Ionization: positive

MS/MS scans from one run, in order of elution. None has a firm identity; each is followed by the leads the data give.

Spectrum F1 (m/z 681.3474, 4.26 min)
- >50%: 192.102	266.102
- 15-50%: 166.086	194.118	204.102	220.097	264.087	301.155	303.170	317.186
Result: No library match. No confident formula.

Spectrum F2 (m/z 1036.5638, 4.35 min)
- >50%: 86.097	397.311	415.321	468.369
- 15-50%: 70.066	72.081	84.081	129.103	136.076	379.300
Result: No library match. No confident formula. By mass alone: 136.076 C8H10NO+, 129.103 C6H13N2O+, 86.097 C5H12N+, 84.081 C5H10N+, 72.081 C4H10N+, 70.066 C4H8N+. Possible markers: 136.076 (tyrosine immonium), 86.097 (leucine or isoleucine immonium), 84.081 (lysine or pipecolate immonium).

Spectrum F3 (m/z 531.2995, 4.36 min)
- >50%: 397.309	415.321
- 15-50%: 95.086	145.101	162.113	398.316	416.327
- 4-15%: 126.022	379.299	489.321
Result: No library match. No confident formula. By mass alone: 162.113 C7H16NO3+, 145.101 C11H13+, 95.086 C7H11+.

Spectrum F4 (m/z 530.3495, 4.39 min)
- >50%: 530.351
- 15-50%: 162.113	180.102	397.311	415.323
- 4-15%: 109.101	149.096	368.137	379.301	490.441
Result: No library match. Candidate ion formulas, none certain: C31H48NO6+ (score 0.11, explains 76%). By mass alone: 162.113 C7H16NO3+, 149.096 C10H13O+, 109.101 C8H13+.

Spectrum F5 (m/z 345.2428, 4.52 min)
- >50%: 202.084	327.233 [C22H31O2+ (loss of H2O)]
- 15-50%: 81.070 [C6H9+]	95.086 [C7H11+]	109.101 [C8H13+]	159.118 [C12H15+ (loss of C10H18O3)]	253.195 [C19H25+ (loss of C3H8O3)]	264.138
- 4-15%: 83.086 [C6H11+]	327.167
Result: Composition C22H33O3+; not identified further. (p = 0.94)

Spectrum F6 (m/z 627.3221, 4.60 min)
- >50%: 150.092 [C9H12NO+]	275.175 [C16H23N2O2+]
- 15-50%: 126.092 [C7H12NO+]	166.069 [C9H12NS+]	168.048 [C8H10NOS+]	168.102 [C9H14NO2+]	210.058 [C10H12NO2S+]	293.186 [C16H25N2O3+]	335.143
- 4-15%: 233.165 [C14H21N2O+]
Result: Best ion formula, uncertain: C33H47N4O6S+. (p = 0.81)

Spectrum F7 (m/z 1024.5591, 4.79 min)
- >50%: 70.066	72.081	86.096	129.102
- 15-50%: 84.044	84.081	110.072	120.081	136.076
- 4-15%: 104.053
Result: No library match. No confident formula. By mass alone: 136.076 C8H10NO+, 129.102 C6H13N2O+, 120.081 C8H10N+, 110.072 C5H8N3+, 86.096 C5H12N+, 84.081 C5H10N+, 84.044 C4H6NO+, 72.081 C4H10N+, 70.066 C4H8N+. Possible markers: 136.076 (tyrosine immonium), 120.081 (phenylalanine immonium), 110.072 (histidine immonium).

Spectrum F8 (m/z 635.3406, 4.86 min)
- >50%: 202.084 [C10H13NNaO2+]	315.168 [C16H24N2NaO3+]	327.167
- 15-50%: 148.074 [C7H11NNaO+]	301.154 [C17H21N2O3+]	494.230
- 4-15%: 86.097 [C5H12N+]	148.004	190.084 [C9H13NNaO2+]	313.150 [C13H21N4O5+]
Result: Best ion formula, uncertain: C33H48N4NaO7+. (p = 0.69)

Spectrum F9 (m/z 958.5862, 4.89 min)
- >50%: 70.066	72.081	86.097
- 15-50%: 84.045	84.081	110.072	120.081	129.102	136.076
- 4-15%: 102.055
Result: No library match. No confident formula. By mass alone: 136.076 C8H10NO+, 129.102 C6H13N2O+, 120.081 C8H10N+, 102.055 C4H8NO2+, 86.097 C5H12N+, 84.081 C5H10N+, 84.045 C4H6NO+, 72.081 C4H10N+, 70.066 C4H8N+. Possible markers: 136.076 (tyrosine immonium), 120.081 (phenylalanine immonium), 86.097 (leucine or isoleucine immonium).

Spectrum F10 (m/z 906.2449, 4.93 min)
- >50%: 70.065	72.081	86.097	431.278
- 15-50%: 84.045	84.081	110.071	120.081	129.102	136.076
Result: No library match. No confident formula. By mass alone: 136.076 C8H10NO+, 129.102 C6H13N2O+, 120.081 C8H10N+, 110.071 C5H8N3+, 86.097 C5H12N+, 84.081 C5H10N+, 84.045 C4H6NO+, 72.081 C4H10N+, 70.065 C4H8N+. Possible markers: 136.076 (tyrosine immonium), 120.081 (phenylalanine immonium), 110.071 (histidine immonium).

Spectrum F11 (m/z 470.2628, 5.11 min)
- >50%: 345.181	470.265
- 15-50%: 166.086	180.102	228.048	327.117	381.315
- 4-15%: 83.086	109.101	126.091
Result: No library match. No confident formula. By mass alone: 126.091 C7H12NO+, 109.101 C8H13+, 83.086 C6H11+.

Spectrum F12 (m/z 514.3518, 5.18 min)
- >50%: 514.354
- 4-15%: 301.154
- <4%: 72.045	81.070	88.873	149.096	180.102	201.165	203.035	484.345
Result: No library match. No confident formula. By mass alone: 149.096 C10H13O+, 81.070 C6H9+, 72.045 C3H6NO+.

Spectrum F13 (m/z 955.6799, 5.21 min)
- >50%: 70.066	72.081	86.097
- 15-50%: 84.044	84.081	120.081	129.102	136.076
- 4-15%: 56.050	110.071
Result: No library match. No confident formula. By mass alone: 136.076 C8H10NO+, 129.102 C6H13N2O+, 120.081 C8H10N+, 110.071 C5H8N3+, 86.097 C5H12N+, 84.081 C5H10N+, 84.044 C4H6NO+, 72.081 C4H10N+, 70.066 C4H8N+, 56.050 C3H6N+. Possible markers: 136.076 (tyrosine immonium), 120.081 (phenylalanine immonium), 86.097 (leucine or isoleucine immonium).

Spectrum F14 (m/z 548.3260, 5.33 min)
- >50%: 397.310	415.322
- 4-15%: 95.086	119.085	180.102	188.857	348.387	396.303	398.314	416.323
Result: Best ion formula, uncertain: C27H50NO8S+.

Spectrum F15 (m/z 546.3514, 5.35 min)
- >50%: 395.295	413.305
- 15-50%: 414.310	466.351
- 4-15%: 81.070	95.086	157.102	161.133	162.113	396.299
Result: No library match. No confident formula. By mass alone: 162.113 C7H16NO3+, 161.133 C12H17+, 157.102 C12H13+, 95.086 C7H11+, 81.070 C6H9+.

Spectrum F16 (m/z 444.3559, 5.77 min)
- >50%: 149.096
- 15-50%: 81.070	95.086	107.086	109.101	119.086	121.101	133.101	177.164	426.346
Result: Best ion formula, uncertain: C29H47O3+. The selected precursor is its M+1 isotope peak. (p = 0.79)

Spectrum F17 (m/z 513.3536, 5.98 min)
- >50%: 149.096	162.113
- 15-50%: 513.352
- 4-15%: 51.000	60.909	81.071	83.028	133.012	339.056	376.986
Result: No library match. Candidate ion formulas, none certain: C27H49N2O7+ (score 0.19, explains 51%). By mass alone: 162.113 C7H16NO3+, 149.096 C10H13O+.

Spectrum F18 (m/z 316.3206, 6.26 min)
- >50%: 60.045 [C2H6NO+]	298.309
- 15-50%: 81.070 [C6H9+]	88.076 [C4H10NO+]	95.086 [C7H11+]	106.086 [C4H12NO2+]	268.300 [C18H38N+ (loss of CH4O2)]	298.274	316.321 [C19H42NO2+ (precursor)]
- 4-15%: 83.086 [C6H11+]
Result: Composition C19H42NO2+; not identified further. (p = 0.99).
Chance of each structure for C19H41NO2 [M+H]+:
- 2-[2-hydroxyethyl(pentadecyl)amino]ethanol, CCCCCCCCCCCCCCCN(CCO)CCO: 45%
- none of these: 55%

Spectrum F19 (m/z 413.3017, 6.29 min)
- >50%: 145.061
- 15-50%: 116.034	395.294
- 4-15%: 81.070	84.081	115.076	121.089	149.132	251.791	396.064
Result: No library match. Candidate ion formulas, none certain: C22H41N2O5+ (score 0.86, explains 61%). The first would be C22H40N2O5 as [M+H]+. Under C22H41N2O5+: peaks explained: 149.132 C11H17+, 145.061 C5H9N2O3+, 116.034 C4H6NO3+, 115.076 C6H11O2+, 84.081 C5H10N+, 81.070 C6H9+.

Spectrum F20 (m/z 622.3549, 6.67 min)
- >50%: 76.022 [C2H6NS+]	130.050 [C5H8NO3+]	275.070
- 15-50%: 81.070 [C6H9+]	95.085 [C7H11+]	162.022 [C5H8NO3S+]	172.061 [C7H10NO4+]	247.075
- 4-15%: 135.117 [C10H15+]	197.081 [C10H13O4+]
Result: C32H52N3O7S+; most likely C32H51N3O7S as [M+H]+. No structure assigned. (p = 0.76).
Chance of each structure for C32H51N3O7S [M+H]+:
- CC(=O)NC(CCC(=O)NC(CS)C(=O)NCC(=O)OCC=C(C)CCC=C(C)CCC=C(C)CCC=C(C)C)C(=O)O (in silico): 8%
- CC(=O)NC(CCC(=O)NC(CSCC=C(C)CCC=C(C)CCC=C(C)CCC=C(C)C)C(=O)NCC(=O)O)C(=O)O (in silico): 3%
- none of these: 89%

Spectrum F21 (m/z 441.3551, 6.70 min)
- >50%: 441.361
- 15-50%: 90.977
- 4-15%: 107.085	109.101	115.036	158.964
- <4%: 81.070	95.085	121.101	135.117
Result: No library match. No confident formula. By mass alone: 135.117 C10H15+, 121.101 C9H13+, 109.101 C8H13+, 107.085 C8H11+, 95.085 C7H11+, 81.070 C6H9+.

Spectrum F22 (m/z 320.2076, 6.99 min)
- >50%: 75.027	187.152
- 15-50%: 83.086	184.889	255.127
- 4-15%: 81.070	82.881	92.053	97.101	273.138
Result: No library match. No confident formula. By mass alone: 97.101 C7H13+, 83.086 C6H11+, 81.070 C6H9+.

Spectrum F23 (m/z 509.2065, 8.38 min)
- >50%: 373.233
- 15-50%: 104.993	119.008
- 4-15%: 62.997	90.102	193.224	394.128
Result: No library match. Candidate ion formulas, none certain: C23H33N4O7S+ (score 0.10, explains 77%).

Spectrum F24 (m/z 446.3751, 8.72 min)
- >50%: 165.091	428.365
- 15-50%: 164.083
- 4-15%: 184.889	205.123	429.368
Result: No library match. Candidate ion formulas, none certain: C27H48N3O2+ (score 0.65, explains 63%). The first would be C27H47N3O2 as [M+H]+. Under C27H48N3O2+: main product ions: 428.365 C27H46N3O+, 205.123 C13H17O2+, 165.091 C10H13O2+. Neutral losses: H2O to 428.365.
